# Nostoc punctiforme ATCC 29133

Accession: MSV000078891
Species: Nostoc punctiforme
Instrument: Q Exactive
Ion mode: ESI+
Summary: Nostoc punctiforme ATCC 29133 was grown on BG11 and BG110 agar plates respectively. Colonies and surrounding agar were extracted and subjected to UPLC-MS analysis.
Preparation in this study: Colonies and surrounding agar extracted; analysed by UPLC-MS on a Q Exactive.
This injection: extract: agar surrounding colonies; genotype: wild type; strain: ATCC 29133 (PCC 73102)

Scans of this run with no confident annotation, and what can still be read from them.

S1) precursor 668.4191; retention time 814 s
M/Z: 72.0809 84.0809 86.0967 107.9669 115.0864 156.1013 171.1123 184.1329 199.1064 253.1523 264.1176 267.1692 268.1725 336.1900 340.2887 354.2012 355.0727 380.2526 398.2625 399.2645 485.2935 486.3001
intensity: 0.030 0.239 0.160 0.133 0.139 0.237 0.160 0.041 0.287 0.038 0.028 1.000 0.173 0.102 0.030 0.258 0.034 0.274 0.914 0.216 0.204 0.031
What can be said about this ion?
Low-mass fragments fit 115.0864 C5H11N2O+, 86.0967 C5H12N+, 84.0809 C5H10N+. Commonly read as 86.0967 (leucine or isoleucine immonium), 84.0809 (lysine or pipecolate immonium), though other structures fit.

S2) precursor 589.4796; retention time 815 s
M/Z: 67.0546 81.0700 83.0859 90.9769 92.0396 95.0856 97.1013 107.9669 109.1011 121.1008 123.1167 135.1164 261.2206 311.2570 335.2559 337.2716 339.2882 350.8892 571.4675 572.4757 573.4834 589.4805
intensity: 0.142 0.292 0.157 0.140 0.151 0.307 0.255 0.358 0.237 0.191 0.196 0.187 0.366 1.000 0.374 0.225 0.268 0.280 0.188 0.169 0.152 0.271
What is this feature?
Low-mass fragments fit 123.1167 C9H15+, 121.1008 C9H13+, 109.1011 C8H13+, 97.1013 C7H13+, 95.0856 C7H11+, 83.0859 C6H11+, 81.0700 C6H9+, 67.0546 C5H7+.

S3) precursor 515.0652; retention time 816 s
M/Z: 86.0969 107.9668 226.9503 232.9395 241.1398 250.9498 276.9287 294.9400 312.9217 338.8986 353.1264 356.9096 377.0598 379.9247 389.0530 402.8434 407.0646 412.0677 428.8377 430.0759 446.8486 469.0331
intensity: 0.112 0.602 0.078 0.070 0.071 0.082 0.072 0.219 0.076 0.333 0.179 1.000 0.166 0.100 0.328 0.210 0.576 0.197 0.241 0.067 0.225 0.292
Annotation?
Low-mass fragments fit 86.0969 C5H12N+.

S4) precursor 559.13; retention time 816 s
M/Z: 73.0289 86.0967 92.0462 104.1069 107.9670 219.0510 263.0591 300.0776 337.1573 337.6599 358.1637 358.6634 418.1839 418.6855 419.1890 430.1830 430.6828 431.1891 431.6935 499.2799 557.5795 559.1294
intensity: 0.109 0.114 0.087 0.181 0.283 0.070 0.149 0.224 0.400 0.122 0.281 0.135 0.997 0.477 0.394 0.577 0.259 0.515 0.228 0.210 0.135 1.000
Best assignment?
Low-mass fragments fit 104.1069 C5H14NO+, 86.0967 C5H12N+, 73.0289 C3H5O2+. Commonly read as 104.1069 (choline), though other structures fit.

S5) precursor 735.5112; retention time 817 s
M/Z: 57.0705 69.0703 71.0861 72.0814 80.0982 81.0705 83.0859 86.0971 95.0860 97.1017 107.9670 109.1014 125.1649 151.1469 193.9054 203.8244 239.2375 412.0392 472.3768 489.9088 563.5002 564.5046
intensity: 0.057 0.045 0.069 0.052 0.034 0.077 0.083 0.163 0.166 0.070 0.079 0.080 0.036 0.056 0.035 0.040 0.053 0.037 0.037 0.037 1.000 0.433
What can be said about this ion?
Low-mass fragments fit 109.1014 C8H13+, 97.1017 C7H13+, 95.0860 C7H11+, 86.0971 C5H12N+, 83.0859 C6H11+, 81.0705 C6H9+, 72.0814 C4H10N+, 71.0861 C5H11+, 57.0705 C4H9+. Commonly read as 86.0971 (leucine or isoleucine immonium), though other structures fit.

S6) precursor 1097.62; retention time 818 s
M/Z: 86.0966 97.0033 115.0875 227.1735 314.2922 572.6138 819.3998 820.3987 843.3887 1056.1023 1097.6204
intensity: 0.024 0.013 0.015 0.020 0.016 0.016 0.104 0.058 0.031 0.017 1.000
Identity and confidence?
Low-mass fragments fit 115.0875 C5H11N2O+, 86.0966 C5H12N+. Commonly read as 86.0966 (leucine or isoleucine immonium), though other structures fit.

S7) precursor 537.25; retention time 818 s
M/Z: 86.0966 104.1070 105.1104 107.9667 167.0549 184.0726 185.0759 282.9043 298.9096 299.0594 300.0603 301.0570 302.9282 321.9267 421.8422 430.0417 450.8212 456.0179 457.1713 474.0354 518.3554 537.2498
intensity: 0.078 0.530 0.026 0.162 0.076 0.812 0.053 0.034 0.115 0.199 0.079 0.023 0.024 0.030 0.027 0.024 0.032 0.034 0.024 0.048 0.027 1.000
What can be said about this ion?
Low-mass fragments fit 104.1070 C5H14NO+, 86.0966 C5H12N+. Commonly read as 104.1070 (choline), though other structures fit.

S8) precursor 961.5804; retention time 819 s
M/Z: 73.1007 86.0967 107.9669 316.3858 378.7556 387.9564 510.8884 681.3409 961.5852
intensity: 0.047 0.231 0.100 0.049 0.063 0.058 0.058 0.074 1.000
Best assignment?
Low-mass fragments fit 86.0967 C5H12N+, 73.1007 C5H13+. Commonly read as 86.0967 (leucine or isoleucine immonium), though other structures fit.

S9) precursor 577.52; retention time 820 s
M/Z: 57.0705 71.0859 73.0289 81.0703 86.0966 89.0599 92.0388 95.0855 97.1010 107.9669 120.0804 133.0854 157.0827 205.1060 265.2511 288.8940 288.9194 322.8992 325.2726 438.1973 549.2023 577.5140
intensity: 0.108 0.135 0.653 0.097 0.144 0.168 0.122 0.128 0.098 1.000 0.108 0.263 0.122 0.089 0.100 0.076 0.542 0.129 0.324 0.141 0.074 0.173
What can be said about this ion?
Low-mass fragments fit 120.0804 C8H10N+, 97.1010 C7H13+, 95.0855 C7H11+, 89.0599 C4H9O2+, 86.0966 C5H12N+, 81.0703 C6H9+, 73.0289 C3H5O2+, 71.0859 C5H11+, 57.0705 C4H9+. Commonly read as 89.0599 (polyethylene glycol unit), though other structures fit.

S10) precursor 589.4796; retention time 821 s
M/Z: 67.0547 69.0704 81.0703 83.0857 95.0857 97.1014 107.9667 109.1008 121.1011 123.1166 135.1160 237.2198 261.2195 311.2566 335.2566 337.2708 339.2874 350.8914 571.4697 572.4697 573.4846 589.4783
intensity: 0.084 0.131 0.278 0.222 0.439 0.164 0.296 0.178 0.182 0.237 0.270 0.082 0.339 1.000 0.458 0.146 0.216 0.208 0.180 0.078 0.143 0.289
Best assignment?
Low-mass fragments fit 123.1166 C9H15+, 121.1011 C9H13+, 109.1008 C8H13+, 97.1014 C7H13+, 95.0857 C7H11+, 83.0857 C6H11+, 81.0703 C6H9+, 69.0704 C5H9+, 67.0547 C5H7+.

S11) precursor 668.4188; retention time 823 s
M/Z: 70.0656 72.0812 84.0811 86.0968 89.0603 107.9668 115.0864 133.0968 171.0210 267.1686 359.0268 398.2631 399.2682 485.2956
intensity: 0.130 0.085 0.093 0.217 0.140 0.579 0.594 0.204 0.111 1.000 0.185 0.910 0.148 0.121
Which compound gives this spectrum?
Low-mass fragments fit 133.0968 C5H13N2O2+, 115.0864 C5H11N2O+, 89.0603 C4H9O2+, 86.0968 C5H12N+, 84.0811 C5H10N+, 72.0812 C4H10N+, 70.0656 C4H8N+. Commonly read as 86.0968 (leucine or isoleucine immonium), though other structures fit.

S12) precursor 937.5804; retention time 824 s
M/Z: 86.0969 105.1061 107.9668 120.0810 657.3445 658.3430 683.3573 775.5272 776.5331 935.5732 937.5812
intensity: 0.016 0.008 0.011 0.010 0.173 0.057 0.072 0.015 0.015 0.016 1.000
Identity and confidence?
Low-mass fragments fit 120.0810 C8H10N+, 86.0969 C5H12N+.

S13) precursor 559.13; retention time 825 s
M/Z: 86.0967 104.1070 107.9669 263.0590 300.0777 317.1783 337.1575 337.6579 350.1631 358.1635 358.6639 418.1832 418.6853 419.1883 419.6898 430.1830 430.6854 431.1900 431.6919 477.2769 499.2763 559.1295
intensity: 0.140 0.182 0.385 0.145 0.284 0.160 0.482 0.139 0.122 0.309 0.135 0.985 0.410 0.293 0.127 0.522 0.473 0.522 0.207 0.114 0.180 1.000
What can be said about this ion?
Low-mass fragments fit 104.1070 C5H14NO+, 86.0967 C5H12N+. Commonly read as 104.1070 (choline), though other structures fit.

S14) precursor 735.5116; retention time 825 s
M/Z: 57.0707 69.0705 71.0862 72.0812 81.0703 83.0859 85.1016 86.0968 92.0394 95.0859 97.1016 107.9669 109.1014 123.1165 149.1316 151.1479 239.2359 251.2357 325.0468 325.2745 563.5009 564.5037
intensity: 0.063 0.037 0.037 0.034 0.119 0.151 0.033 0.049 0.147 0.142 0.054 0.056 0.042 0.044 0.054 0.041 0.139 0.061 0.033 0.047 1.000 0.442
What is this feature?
Low-mass fragments fit 97.1016 C7H13+, 95.0859 C7H11+, 83.0859 C6H11+, 81.0703 C6H9+, 57.0707 C4H9+.

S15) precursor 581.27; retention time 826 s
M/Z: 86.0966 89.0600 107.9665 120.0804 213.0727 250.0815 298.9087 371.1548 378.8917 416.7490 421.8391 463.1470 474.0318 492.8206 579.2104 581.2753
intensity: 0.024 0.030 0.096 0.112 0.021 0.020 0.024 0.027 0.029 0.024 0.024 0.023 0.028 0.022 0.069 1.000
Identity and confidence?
Low-mass fragments fit 120.0804 C8H10N+, 89.0600 C4H9O2+, 86.0966 C5H12N+. Commonly read as 120.0804 (phenylalanine immonium), 89.0600 (polyethylene glycol unit), 86.0966 (leucine or isoleucine immonium), though other structures fit.
